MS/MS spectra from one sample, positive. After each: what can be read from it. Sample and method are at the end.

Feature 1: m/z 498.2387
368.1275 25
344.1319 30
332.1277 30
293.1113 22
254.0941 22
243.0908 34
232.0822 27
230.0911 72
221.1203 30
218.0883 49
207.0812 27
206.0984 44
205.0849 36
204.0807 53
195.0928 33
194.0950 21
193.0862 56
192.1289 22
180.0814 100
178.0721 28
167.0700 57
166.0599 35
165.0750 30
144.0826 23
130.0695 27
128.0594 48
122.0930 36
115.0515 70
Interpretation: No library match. Formula: undetermined. Fragments with one fitting formula: 167.0700 C9H11O3+, 166.0599 C7H8N3O2+, 165.0750 C6H13O5+. RT = 1323 s

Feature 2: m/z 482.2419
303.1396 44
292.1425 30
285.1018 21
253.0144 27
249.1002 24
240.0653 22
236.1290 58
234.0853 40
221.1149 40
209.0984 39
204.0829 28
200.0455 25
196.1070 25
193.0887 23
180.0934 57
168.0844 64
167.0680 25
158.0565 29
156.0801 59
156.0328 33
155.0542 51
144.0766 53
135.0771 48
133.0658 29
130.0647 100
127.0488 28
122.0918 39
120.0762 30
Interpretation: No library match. Formula: undetermined. Fragments with one fitting formula: 156.0801 C11H10N+, 144.0766 C5H10N3O2+, 130.0647 C9H8N+. Possible markers: 130.0647 (indole methylene). RT = 1328 s

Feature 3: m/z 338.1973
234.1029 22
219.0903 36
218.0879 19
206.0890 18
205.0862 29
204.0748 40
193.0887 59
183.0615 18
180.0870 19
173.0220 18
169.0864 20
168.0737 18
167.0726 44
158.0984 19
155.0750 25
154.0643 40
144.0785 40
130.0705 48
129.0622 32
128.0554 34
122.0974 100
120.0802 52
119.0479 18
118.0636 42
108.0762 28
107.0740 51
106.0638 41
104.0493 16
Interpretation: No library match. Formula: undetermined. Fragments with one fitting formula: 120.0802 C8H10N+, 104.0493 C7H6N+. Possible markers: 120.0802 (phenylalanine immonium). RT = 1332 s

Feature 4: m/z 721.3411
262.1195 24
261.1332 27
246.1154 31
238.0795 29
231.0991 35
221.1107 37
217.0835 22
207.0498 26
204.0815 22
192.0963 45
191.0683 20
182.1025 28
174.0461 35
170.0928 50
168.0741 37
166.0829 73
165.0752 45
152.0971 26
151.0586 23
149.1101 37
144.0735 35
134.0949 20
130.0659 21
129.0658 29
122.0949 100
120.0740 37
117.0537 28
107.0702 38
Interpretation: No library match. Formula: undetermined. Fragments with one fitting formula: 165.0752 C6H13O5+, 129.0658 C5H9N2O2+, 117.0537 C5H9O3+, 107.0702 C4H11O3+. RT = 1348 s

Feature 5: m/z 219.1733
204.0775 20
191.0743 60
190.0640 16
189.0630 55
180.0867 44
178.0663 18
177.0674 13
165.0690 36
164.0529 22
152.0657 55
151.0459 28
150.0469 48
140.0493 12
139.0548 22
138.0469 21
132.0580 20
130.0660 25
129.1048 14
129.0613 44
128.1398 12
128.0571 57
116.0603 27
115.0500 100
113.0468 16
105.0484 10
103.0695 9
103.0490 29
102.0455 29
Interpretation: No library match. Formula: undetermined. RT = 1358 s

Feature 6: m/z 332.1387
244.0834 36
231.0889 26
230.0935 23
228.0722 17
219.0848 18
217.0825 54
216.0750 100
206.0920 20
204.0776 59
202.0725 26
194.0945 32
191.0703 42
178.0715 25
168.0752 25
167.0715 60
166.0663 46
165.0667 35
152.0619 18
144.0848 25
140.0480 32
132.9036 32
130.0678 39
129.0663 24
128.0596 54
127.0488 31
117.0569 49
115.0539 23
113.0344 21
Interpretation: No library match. Formula: undetermined. Fragments with one fitting formula: 115.0539 C9H7+, 113.0344 C4H5N2O2+. RT = 1369 s

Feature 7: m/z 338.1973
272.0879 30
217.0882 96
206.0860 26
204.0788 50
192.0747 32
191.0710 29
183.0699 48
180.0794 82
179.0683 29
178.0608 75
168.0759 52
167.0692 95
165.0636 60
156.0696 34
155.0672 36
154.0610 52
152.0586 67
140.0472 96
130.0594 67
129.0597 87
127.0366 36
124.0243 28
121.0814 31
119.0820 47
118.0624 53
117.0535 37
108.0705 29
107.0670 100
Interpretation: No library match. Formula: undetermined. RT = 1373 s

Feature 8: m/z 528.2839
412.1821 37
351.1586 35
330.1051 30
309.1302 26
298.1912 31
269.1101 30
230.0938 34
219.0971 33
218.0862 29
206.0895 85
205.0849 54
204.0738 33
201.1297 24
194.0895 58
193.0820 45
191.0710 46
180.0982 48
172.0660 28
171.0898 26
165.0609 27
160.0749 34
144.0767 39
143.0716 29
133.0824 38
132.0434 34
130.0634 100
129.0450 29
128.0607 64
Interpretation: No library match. Formula: undetermined. Fragments with one fitting formula: 144.0767 C5H10N3O2+. RT = 1384 s

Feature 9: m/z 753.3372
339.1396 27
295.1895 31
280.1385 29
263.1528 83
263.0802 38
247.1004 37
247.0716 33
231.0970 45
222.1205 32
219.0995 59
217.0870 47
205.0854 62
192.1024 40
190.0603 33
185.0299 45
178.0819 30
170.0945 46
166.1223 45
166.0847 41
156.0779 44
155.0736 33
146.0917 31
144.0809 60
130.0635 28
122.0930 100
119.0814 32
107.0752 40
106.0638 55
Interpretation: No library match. Formula: undetermined. Fragments with one fitting formula: 166.1223 C10H16NO+, 146.0917 C5H12N3O2+, 119.0814 C4H11N2O2+. RT = 1395 s

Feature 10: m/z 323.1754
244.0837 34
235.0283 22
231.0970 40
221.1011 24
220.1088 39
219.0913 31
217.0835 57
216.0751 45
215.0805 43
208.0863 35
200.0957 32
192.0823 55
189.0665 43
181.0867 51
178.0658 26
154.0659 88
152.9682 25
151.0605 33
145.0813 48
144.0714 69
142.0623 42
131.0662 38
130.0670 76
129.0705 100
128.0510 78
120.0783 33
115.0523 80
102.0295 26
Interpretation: Ion formula probably C20H23N2O2+. This scan alone may not settle the call. Some main peaks are unassigned, so the spectrum may be mixed. RT = 1405 s

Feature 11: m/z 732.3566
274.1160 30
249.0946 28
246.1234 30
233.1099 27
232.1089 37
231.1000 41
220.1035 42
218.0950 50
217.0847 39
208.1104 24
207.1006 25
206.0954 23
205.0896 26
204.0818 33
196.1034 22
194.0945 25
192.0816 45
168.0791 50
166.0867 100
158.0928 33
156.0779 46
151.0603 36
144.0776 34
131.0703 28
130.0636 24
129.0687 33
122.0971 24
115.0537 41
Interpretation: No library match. Formula: undetermined. Fragments with one fitting formula: 131.0703 C6H11O3+, 115.0537 C9H7+. RT = 1410 s

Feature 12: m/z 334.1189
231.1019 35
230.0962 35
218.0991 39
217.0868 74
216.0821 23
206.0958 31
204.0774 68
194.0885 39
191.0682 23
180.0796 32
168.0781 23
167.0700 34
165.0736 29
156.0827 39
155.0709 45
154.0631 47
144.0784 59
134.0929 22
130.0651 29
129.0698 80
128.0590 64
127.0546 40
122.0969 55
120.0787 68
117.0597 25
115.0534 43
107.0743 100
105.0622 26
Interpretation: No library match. Formula: undetermined. Fragments with one fitting formula: 167.0700 C9H11O3+, 130.0651 C9H8N+, 129.0698 C10H9+, 115.0534 C9H7+. Possible markers: 130.0651 (indole methylene). RT = 1420 s

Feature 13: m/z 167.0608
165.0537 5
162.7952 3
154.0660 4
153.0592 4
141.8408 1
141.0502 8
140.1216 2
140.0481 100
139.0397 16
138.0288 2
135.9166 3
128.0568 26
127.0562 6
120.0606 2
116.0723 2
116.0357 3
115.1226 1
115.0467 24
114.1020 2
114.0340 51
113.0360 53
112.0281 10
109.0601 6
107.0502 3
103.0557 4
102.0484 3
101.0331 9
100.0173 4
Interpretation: Ion formula probably C11H7N2+. RT = 1424 s

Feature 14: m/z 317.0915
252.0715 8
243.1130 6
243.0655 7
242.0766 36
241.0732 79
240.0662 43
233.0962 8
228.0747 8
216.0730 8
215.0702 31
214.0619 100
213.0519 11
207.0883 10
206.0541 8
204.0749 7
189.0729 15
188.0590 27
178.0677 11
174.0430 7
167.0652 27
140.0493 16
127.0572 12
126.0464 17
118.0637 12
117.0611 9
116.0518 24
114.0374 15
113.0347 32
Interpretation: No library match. Formula: undetermined. Fragments with one fitting formula: 140.0493 C10H6N+, 113.0347 C4H5N2O2+. RT = 1446 s

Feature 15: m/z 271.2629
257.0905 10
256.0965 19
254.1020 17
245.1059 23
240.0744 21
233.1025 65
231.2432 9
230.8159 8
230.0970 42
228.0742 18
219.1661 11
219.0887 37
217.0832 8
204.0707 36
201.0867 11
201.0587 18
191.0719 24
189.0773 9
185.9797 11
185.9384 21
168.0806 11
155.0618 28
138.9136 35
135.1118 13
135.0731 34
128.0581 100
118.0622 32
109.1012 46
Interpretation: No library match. Formula: undetermined. RT = 1453 s

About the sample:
Organism: Mostuea brunonis
Instrument: Agilent 6530 QTOF
Study design: Alkaloid extract of Mostuea brunonis stems was profiled by LC-MS to characterize its alkaloids, including sarpagane-type.
Preparation in this study: Stem alkaloid extract analysed on an Agilent 6530 QTOF.
Extract: alkaloid extract
Method: Agilent 6530 QTOF
Material: stem
Study: Mostuea brunonis stem alkaloid extract
